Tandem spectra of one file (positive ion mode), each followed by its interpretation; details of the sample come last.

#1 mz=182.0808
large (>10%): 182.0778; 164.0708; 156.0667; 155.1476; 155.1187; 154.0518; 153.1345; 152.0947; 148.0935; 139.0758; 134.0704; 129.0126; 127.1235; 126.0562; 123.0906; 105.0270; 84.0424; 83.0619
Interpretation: Mass differences fit H2S to 148.0935. Eluted at 234 s.

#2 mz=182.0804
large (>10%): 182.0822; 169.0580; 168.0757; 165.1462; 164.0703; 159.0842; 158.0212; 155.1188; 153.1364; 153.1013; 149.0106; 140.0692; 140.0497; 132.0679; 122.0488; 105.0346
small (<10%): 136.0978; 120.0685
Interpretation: Ion formula probably C9H12NO3+. A better scan would help confirm this. Eluted at 234 s.

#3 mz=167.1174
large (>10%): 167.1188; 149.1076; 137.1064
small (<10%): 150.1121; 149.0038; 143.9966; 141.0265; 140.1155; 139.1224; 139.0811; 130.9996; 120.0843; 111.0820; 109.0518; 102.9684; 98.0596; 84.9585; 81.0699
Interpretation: Ion formula probably C9H15N2O+. Eluted at 235 s.

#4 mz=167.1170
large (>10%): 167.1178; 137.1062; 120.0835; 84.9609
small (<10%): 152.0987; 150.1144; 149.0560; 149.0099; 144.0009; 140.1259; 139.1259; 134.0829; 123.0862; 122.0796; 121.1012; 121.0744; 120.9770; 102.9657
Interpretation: Ion formula probably C9H15N2O+. A better scan would help confirm this. Eluted at 239 s.

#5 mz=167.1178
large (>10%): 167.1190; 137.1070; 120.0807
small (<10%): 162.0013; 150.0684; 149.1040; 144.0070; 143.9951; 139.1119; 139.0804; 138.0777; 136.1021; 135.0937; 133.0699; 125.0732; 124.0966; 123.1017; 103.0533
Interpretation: Mass differences fit CH2O to 137.1070. By mass alone: 137.1070 C8H13N2+, 120.0807 C8H10N+. Eluted at 240 s.

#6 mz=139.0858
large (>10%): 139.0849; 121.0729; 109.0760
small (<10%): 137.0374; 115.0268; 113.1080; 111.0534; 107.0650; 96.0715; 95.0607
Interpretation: Ion formula C7H11N2O+; adduct and structure open. A better scan would help confirm this. Eluted at 241 s.

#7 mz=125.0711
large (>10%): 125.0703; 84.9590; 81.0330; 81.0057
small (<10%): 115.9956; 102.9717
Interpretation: Ion formula probably C6H9N2O+. A better scan would help confirm this. Eluted at 242 s.

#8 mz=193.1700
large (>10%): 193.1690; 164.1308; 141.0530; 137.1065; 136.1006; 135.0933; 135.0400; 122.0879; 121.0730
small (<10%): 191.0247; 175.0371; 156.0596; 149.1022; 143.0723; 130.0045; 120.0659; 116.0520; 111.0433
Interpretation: Likely formula C12H20N2 ([M+H]+, ion C12H21N2+). Eluted at 245 s.

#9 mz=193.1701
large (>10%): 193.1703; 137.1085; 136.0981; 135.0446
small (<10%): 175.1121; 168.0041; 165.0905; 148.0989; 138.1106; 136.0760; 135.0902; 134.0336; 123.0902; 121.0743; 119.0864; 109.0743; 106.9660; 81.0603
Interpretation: Ion formula probably C12H21N2+. A better scan would help confirm this. Eluted at 246 s.

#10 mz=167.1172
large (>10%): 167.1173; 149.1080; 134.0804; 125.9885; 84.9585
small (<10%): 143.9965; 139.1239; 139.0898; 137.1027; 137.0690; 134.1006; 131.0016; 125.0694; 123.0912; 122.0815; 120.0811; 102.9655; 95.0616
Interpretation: Ion formula probably C9H15N2O+. A better scan would help confirm this. Eluted at 246 s.

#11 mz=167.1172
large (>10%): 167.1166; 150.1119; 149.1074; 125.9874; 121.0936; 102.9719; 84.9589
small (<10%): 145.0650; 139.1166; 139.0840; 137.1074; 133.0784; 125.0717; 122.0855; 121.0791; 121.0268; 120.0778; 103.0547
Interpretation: Ion formula probably C9H15N2O+. A better scan would help confirm this. Eluted at 247 s.

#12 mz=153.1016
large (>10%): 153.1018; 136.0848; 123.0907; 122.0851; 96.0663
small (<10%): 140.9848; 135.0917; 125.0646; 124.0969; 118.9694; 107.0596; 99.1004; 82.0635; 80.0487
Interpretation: Likely formula C8H12N2O ([M+H]+, ion C8H13N2O+). (p = 0.86). Eluted at 247 s.
Assigned peaks: m/z 153.1018 C8H13N2O+ precursor; m/z 135.0917 C8H11N2+ (H2O lost); m/z 123.0907 C7H11N2+ (CH2O lost); m/z 107.0596 C6H7N2+ (C2H6O lost); m/z 82.0635 C5H8N+ (C3H5NO lost); m/z 80.0487 C5H6N+ (C3H7NO lost)
Ranked candidates for C8H12N2O [M+H]+: Cc1cnc(CCO)c(C)n1 (in silico), p=0.07; CCc1cnc(CCO)cn1 (in silico), p=0.06; CCc1cncc(CCO)n1 (in silico), p=0.03; not listed, p=0.84

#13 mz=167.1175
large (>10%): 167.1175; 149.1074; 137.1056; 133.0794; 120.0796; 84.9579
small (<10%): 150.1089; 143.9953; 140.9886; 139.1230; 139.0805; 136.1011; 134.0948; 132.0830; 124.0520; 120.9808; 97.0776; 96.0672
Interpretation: Likely formula C9H14N2O ([M+H]+, ion C9H15N2O+). Eluted at 248 s.

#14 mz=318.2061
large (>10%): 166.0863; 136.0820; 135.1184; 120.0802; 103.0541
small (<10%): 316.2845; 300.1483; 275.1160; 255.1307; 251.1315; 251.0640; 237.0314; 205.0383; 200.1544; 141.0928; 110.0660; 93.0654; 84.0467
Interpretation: Ion formula C19H28NO3+; adduct and structure open. Class: Carboxylic acids and derivatives. A better scan would help confirm this. (p = 0.98). Eluted at 248 s.
Assigned peaks: m/z 166.0863 C9H12NO2+ (C10H16O lost); m/z 120.0802 C8H10N+ (C11H18O3 lost); m/z 103.0541 C8H7+

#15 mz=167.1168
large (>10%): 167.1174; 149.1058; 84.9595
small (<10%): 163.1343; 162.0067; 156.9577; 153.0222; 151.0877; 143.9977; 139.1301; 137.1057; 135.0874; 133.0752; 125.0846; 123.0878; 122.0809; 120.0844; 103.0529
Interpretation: Ion formula probably C9H15N2O+. A better scan would help confirm this. Eluted at 249 s.

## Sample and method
Source: Hafnia alvei
Instrument: maXis 4G
Study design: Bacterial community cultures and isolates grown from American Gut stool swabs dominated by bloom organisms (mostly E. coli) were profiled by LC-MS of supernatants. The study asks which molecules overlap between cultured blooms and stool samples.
This injection: material: culture supernatant; medium: tryptic soy broth; extract: solid-phase extraction, methanol eluate
Dataset: AMG Bloom Attack
Tags: bacteria, cultures, bloom
